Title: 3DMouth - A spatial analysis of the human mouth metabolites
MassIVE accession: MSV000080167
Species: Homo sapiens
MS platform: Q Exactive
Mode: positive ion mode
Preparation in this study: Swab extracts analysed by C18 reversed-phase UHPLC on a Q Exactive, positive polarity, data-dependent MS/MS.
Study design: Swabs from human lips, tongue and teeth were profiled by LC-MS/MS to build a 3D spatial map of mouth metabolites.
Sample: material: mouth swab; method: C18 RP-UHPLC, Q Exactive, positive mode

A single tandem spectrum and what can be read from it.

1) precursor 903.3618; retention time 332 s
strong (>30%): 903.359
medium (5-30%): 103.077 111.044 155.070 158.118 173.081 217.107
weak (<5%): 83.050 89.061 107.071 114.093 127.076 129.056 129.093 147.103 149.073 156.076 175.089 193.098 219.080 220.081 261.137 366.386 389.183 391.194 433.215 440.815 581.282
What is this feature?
Likely formula C40H64O20 ([M+K]+, ion C40H64KO20+). Another ion of the same compound would help confirm this.
Peak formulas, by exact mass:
  m/z 83.050 C5H7O+
  m/z 89.061 C4H9O2+
  m/z 103.077 C5H11O2+
  m/z 111.044 C6H7O2+
  m/z 127.076 C7H11O2+
  m/z 129.056 C6H9O3+
  m/z 129.093 C7H13O2+
  m/z 147.103 C7H15O3+
  m/z 149.073 C8H14K+
  m/z 175.089 C10H16K+
  m/z 193.098 C10H18KO+
  m/z 217.107 C10H17O5+
  m/z 261.137 C12H21O6+
  m/z 389.183 C18H29O9+
  m/z 903.359 C40H64KO20+ (precursor)
